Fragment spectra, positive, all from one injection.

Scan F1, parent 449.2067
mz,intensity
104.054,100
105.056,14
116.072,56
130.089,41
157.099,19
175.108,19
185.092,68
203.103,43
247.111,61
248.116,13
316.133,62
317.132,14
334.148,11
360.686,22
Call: [M+H]+ of C18H32N4O7S; probably CSCCC(NC(=O)C(NC(=O)C(N)C(C)O)C(C)O)C(=O)N1CCCC1C(=O)O or a near isomer. Class: Carboxylic acids and derivatives. Estimated probability 0.76. Eluted at 1.7 min.
Peak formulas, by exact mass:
104.054 C4H10NS+
116.072 C5H10NO2+
157.099 C7H13N2O2+
175.108 C7H15N2O3+
185.092 C8H13N2O3+
203.103 C8H15N2O4+
247.111 C10H19N2O3S+
316.133 C13H22N3O4S+
317.132 C17H21N2O2S+
Possible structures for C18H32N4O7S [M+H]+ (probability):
CSCCC(NC(=O)C(NC(=O)C(N)C(C)O)C(C)O)C(=O)N1CCCC1C(=O)O 0.76
not listed 0.24

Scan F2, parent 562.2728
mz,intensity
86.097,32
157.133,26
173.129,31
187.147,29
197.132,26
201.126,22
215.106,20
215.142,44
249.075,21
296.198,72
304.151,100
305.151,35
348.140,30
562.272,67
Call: Ion C23H40N5O11+, likely [M+H]+ of C23H39N5O11; structure open. Class: Carboxylic acids and derivatives. Estimated probability 0.89. Eluted at 1.9 min.
Peak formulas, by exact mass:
86.097 C5H12N+
173.129 C8H17N2O2+
197.132 C15H17+
201.126 C12H15N3+•
215.142 C13H17N3+•
296.198 C15H26N3O3+
304.151 C12H22N3O6+
305.151 C16H21N2O4+
348.140 C13H22N3O8+
562.272 precursor

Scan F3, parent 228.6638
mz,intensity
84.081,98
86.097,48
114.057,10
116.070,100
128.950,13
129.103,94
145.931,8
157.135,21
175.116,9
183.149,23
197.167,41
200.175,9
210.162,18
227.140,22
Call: No annotation. Eluted at 1.6 min.

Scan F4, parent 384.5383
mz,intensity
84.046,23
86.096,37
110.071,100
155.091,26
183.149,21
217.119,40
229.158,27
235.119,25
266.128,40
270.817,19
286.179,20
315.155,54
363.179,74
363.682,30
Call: Low-mass fragments fit 86.096 C5H12N+. Often a marker: 86.096 (leucine or isoleucine immonium); isomers are possible. Eluted at 2.2 min.

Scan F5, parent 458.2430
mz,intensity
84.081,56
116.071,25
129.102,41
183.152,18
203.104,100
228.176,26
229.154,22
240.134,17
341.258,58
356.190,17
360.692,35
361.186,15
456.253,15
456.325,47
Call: Low-mass fragments fit 116.071 C5H10NO2+, 84.081 C5H10N+. Often a marker: 84.081 (lysine or pipecolate immonium); isomers are possible. Eluted at 1.6 min.

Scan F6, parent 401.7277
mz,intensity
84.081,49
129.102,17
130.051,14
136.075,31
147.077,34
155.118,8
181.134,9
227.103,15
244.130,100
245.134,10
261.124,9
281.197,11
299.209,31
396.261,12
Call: Low-mass fragments fit 130.051 C5H8NO3+, 84.081 C5H10N+. Often a marker: 84.081 (lysine or pipecolate immonium); isomers are possible. Eluted at 2.2 min.

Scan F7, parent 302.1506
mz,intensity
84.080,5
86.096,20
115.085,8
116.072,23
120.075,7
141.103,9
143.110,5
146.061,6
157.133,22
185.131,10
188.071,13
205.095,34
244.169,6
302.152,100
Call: Ion C16H20N3O3+, likely [M+H]+ of C16H19N3O3; structure open. Estimated probability 0.76. Eluted at 1.9 min.
Peak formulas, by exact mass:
84.080 C5H10N+
86.096 C5H12N+
116.072 C5H10NO2+
141.103 C7H13N2O+
146.061 C9H8NO+
188.071 C11H10NO2+
302.152 precursor
Possible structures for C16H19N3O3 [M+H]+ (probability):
prolyltryptophan, O=C(O)C(Cc1c[nH]c2ccccc12)NC(=O)C1CCCN1 0.21
not listed 0.79

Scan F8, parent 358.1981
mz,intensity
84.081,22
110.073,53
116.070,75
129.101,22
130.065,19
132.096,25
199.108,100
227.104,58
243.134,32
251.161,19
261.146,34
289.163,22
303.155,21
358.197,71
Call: Ion formula probably C16H28N3O6+. Estimated probability 0.85. Eluted at 1.8 min.
Peak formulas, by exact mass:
84.081 C5H10N+
116.070 C5H10NO2+
129.101 C6H13N2O+
130.065 C9H8N+
199.108 C9H15N2O3+
227.104 C10H15N2O4+
243.134 C11H19N2O4+
251.161 C10H23N2O5+
261.146 C11H21N2O5+ loss of C5H7NO
303.155 C13H23N2O6+ loss of C3H5N
358.197 precursor

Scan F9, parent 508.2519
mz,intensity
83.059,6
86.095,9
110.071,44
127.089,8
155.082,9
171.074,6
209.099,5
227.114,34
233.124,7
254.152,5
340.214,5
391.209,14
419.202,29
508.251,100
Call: Ion formula probably C22H34N7O7+. Estimated probability 0.59. Eluted at 2.1 min.
Peak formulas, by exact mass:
110.071 C5H8N3+
155.082 C7H11N2O2+
171.074 C5H9N5O2+•
391.209 C18H27N6O4+
419.202 C19H27N6O5+ loss of C3H7NO2
508.251 precursor

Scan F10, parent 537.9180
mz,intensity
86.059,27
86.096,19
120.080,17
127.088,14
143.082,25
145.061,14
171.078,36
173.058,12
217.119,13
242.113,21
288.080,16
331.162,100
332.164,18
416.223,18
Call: Low-mass fragments fit 145.061 C5H9N2O3+, 86.096 C5H12N+. Often a marker: 86.096 (leucine or isoleucine immonium); isomers are possible. Eluted at 2.1 min.

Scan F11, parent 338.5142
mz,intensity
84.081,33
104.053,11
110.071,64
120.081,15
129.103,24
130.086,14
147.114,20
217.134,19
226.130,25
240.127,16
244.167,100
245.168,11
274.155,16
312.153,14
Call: Low-mass fragments fit 84.081 C5H10N+. Often a marker: 84.081 (lysine or pipecolate immonium); isomers are possible. Eluted at 2.2 min.

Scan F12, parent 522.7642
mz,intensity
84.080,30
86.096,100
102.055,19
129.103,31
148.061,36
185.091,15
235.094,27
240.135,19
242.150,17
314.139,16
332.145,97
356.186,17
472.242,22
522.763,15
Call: Low-mass fragments fit 129.103 C6H13N2O+, 102.055 C4H8NO2+, 86.096 C5H12N+, 84.080 C5H10N+. Often a marker: 86.096 (leucine or isoleucine immonium), 84.080 (lysine or pipecolate immonium); isomers are possible. Eluted at 2.1 min.

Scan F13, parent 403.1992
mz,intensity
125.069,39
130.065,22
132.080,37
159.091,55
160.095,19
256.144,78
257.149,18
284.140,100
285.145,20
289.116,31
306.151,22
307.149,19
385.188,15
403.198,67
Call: [M+H]+ of C20H26N4O5; a weak lead is CC(O)C(NC(=O)C(Cc1c[nH]c2ccccc12)NC(=O)C1CCCN1)C(=O)O or something close to it. Class: Carboxylic acids and derivatives. Estimated probability 0.63. Eluted at 1.9 min.
Peak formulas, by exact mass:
130.065 C9H8N+
132.080 C9H10N+
256.144 C15H18N3O+
284.140 C16H18N3O2+
385.188 C20H25N4O4+ loss of H2O
403.198 precursor
Possible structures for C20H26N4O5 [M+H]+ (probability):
CC(O)C(NC(=O)C(Cc1c[nH]c2ccccc12)NC(=O)C1CCCN1)C(=O)O 0.63
not listed 0.37

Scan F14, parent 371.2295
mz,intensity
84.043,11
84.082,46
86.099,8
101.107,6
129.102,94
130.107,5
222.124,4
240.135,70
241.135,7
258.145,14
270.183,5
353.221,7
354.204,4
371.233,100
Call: Ranked ion formulas (unconfirmed): C17H31N4O5+ (score 0.61, explains 77%). If right, neutral C17H30N4O5, [M+H]+. Assuming C17H31N4O5+: main product ions: 354.204 C17H28N3O5+, 353.221 C17H29N4O4+, 270.183 C13H24N3O3+, 258.145 C11H20N3O4+, 241.135 C15H17N2O+, 240.135 C11H18N3O3+, 222.124 C11H16N3O2+, 129.102 C6H13N2O+, 101.107 C5H13N2+, 84.082 C5H10N+. Eluted at 1.7 min.

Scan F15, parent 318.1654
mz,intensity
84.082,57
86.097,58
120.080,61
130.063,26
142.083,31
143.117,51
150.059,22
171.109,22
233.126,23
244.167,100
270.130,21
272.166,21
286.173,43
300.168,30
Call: Ion formula probably C13H24N3O6+. May be an in-source fragment. Eluted at 2.0 min.

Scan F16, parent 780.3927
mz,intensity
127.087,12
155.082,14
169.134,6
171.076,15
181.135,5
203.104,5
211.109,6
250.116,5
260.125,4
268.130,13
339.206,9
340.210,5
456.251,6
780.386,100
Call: Ion C34H54N9O12+, likely [M+H]+ of C34H53N9O12; structure open. A better scan would help confirm this. Estimated probability 0.72. Eluted at 2.1 min.
Peak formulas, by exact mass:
127.087 C6H11N2O+
155.082 C7H11N2O2+
169.134 C9H17N2O+
171.076 C7H11N2O3+
181.135 C10H17N2O+
211.109 C10H15N2O3+
780.386 precursor

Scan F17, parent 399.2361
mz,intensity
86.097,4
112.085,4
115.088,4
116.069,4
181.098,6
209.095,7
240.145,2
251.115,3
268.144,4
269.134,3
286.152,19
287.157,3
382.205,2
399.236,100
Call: Ion C17H31N6O5+, likely [M+H]+ of C17H30N6O5; structure open. A better scan would help confirm this. Estimated probability 0.73. Eluted at 2.0 min.
Peak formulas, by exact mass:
86.097 C5H12N+
115.088 C5H11N2O+
181.098 C9H13N2O2+
209.095 C13H11N3+•
240.145 C10H18N5O2+
251.115 C11H15N4O3+
286.152 C11H20N5O4+
399.236 precursor

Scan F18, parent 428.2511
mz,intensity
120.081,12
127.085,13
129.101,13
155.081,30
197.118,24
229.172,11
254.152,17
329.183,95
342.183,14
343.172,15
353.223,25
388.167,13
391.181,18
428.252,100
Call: [M+H]+ of C19H33N5O6; probably CC(C)C(N)C(=O)N1CCCC1C(=O)NCC(=O)NC(C(=O)NCC(=O)O)C(C)C or a near isomer. Estimated probability 0.72. Eluted at 1.8 min.
Peak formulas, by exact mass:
197.118 C11H17O3+
229.172 C15H21N2+
329.183 C14H25N4O5+ loss of C5H9NO
428.252 precursor
Possible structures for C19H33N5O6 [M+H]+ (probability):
CC(C)C(N)C(=O)N1CCCC1C(=O)NCC(=O)NC(C(=O)NCC(=O)O)C(C)C 0.72
not listed 0.28

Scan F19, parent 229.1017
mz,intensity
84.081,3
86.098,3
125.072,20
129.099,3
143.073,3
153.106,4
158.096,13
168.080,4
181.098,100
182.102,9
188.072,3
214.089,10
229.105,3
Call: [M+H]+ of C10H16N2O2S; a weak lead is cyclo(methionylpropyl), CSCCC1NC(=O)C2CCCN2C1=O or something close to it. Estimated probability 0.63. Eluted at 2.2 min.
Peak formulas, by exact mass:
125.072 C6H9N2O+
181.098 C9H13N2O2+ loss of CH4S
Possible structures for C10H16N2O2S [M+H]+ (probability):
cyclo(methionylpropyl), CSCCC1NC(=O)C2CCCN2C1=O 0.63
not listed 0.37

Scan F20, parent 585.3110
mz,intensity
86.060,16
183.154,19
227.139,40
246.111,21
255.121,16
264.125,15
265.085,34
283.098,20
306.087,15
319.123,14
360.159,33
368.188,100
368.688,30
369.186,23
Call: Low-mass fragments fit 86.060 C4H8NO+. Eluted at 1.9 min.

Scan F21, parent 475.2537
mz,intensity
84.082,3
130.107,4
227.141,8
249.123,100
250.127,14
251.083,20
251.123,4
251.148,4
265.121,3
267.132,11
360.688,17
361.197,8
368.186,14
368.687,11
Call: The ion is C22H36N4NaO6+. A better scan would help confirm this. Estimated probability 0.91. Eluted at 1.9 min.
Peak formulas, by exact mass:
227.141 C14H20NaO+
361.197 C19H30NaO5+
368.186 C20H27NNaO4+

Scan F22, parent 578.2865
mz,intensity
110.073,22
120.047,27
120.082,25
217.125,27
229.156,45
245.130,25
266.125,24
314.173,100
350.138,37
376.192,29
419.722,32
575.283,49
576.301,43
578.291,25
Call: Ion C24H44N5O9S+, likely [M+H]+ of C24H43N5O9S; structure open. Estimated probability 0.82. Eluted at 2.2 min.
Peak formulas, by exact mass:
120.047 C4H10NOS+
229.156 C11H21N2O3+
245.130 C14H17N2O2+
314.173 C14H24N3O5+
350.138 C13H24N3O6S+
376.192 C16H30N3O5S+
578.291 precursor
Possible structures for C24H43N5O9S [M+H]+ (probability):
CC(C)CC(NC(=O)C1CCCN1C(=O)C(CCS(C)=O)NC(=O)C(NC(=O)C(N)C(C)O)C(C)O)C(=O)O (in silico) 0.07
CCC(C)C(NC(=O)C1CCCN1C(=O)C(CCS(C)=O)NC(=O)C(NC(=O)C(N)C(C)O)C(C)O)C(=O)O (in silico) 0.03
not listed 0.90

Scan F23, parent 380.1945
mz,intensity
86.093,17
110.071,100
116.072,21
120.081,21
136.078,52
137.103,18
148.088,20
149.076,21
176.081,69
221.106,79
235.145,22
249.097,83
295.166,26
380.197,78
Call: Ion C17H26N5O5+, likely [M+H]+ of C17H25N5O5; structure open. Class: Polypeptides. A better scan would help confirm this. Estimated probability 0.77. Eluted at 1.8 min.
Peak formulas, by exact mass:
110.071 C5H8N3+
116.072 C5H10NO2+
148.088 C8H10N3+
176.081 C9H10N3O+
221.106 C15H13N2+
235.145 C13H19N2O2+
249.097 C11H13N4O3+
295.166 C15H23N2O4+ loss of C2H3N3O
380.197 precursor
Possible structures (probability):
CCC(C)C(NC(=O)C(Cc1cnc[nH]1)NC(=O)C(N)CCC(=O)O)C(=O)O as [M+H-H2O]+ 0.04
CC(C)CC(NC(=O)C(Cc1cnc[nH]1)NC(=O)C1CCC(=O)N1)C(=O)O as [M+H]+ (in silico) 0.04
CCC(C)C(NC(=O)C(Cc1cnc[nH]1)NC(=O)C1CCC(=O)N1)C(=O)O as [M+H]+ (in silico) 0.04
CC(C)CC(NC(=O)C(Cc1cnc[nH]1)NC(=O)C(N)CCC(=O)O)C(=O)O as [M+H-H2O]+ 0.03
not listed 0.85

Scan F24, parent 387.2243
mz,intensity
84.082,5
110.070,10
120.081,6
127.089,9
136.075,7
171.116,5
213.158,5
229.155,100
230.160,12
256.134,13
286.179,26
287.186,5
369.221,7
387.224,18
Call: Ion formula probably C17H31N4O6+. Estimated probability 0.61. Eluted at 2.0 min.
Peak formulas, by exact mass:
136.075 C8H10NO+
171.116 C13H15+
229.155 C11H21N2O3+
256.134 C16H18NO2+
387.224 precursor

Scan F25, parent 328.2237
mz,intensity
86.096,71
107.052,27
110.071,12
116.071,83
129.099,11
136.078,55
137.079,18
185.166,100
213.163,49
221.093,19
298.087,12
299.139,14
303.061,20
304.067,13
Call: Ion C16H30N3O4+, likely [M+H]+ of C16H29N3O4; structure open. A better scan would help confirm this. Estimated probability 0.75. Eluted at 2.0 min.
Peak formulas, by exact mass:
86.096 C5H12N+
110.071 C5H8N3+
116.071 C5H10NO2+
185.166 C10H21N2O+
Possible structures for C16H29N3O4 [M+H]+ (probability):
Val-Leu-Pro, CC(C)CC(NC(=O)C(N)C(C)C)C(=O)N1CCCC1C(=O)O 0.13
Ile-Val-Pro, CCC(C)C(N)C(=O)NC(C(=O)N1CCCC1C(=O)O)C(C)C 0.12
Leu-Val-Pro, CC(C)CC(N)C(=O)NC(C(=O)N1CCCC1C(=O)O)C(C)C 0.11
Val-Ile-Pro, CCC(C)C(NC(=O)C(N)C(C)C)C(=O)N1CCCC1C(=O)O 0.09
not listed 0.55

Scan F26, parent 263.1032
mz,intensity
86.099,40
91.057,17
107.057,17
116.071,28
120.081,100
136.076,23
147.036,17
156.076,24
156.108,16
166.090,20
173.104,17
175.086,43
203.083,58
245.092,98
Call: Ion C13H15N2O4+, likely [M+H]+ of C13H14N2O4; structure open. Estimated probability 0.83. Eluted at 1.9 min.
Peak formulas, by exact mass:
116.071 C5H10NO2+
136.076 C8H10NO+
175.086 C10H11N2O+ loss of C3H4O3
203.083 C11H11N2O2+ loss of C2H4O2
245.092 C13H13N2O3+ loss of H2O
Possible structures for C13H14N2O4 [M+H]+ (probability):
O=C(O)CC1NC(=O)C(Cc2ccccc2)NC1=O 0.20
not listed 0.80

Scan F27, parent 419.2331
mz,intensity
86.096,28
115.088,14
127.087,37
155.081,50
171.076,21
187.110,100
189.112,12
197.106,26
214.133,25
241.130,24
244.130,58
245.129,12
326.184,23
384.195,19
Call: Losses from the precursor: H2O + NH3 to 384.195. Low-mass fragments fit 115.088 C5H11N2O+, 86.096 C5H12N+. Often a marker: 86.096 (leucine or isoleucine immonium); isomers are possible. Eluted at 2.1 min.

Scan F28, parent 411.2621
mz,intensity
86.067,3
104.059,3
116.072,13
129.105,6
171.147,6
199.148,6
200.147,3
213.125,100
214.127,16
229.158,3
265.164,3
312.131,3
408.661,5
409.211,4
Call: [M+H]+ of C20H34N4O5; probably CC(C)C(N)C(=O)NC(C(=O)N1CCCC1C(=O)N1CCCC1C(=O)O)C(C)C or a near isomer. Class: Polypeptides. Estimated probability 0.74. Eluted at 1.8 min.
Peak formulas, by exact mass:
116.072 C5H10NO2+
199.148 C15H19+
213.125 C10H17N2O3+
Possible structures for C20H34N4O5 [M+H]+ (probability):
CC(C)C(N)C(=O)NC(C(=O)N1CCCC1C(=O)N1CCCC1C(=O)O)C(C)C 0.74
not listed 0.26

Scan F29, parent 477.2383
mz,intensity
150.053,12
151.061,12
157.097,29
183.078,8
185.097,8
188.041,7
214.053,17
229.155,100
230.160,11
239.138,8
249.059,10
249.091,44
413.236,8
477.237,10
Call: Ion C20H37N4O7S+, likely [M+H]+ of C20H36N4O7S; structure open. Estimated probability 0.87. Eluted at 1.8 min.
Peak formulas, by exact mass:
157.097 C7H13N2O2+
183.078 C8H11N2O3+
185.097 C13H13O+
214.053 C9H12NO3S+
229.155 C11H21N2O3+
239.138 C12H19N2O3+
249.059 C13H13O3S+
477.237 precursor
Possible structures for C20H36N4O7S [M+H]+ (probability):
CCC(C)C(NC(=O)C1CCCN1C(=O)C(CCS(C)=O)NC(=O)C(N)C(C)O)C(=O)O (in silico) 0.08
CC(C)CC(NC(=O)C1CCCN1C(=O)C(CCS(C)=O)NC(=O)C(N)C(C)O)C(=O)O (in silico) 0.03
not listed 0.89

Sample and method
Study organism: Homo sapiens
Instrument: maXis
Strain: Lactobacillus crispatus MV-3A-US
Material: culture supernatant
Extract: SPE, 100% methanol elution
Setting: aerobic
Medium: brain heart infusion broth
Method: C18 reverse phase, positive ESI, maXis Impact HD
Dataset: HMP cultures full set
Tags: bacteria, cultures, gut
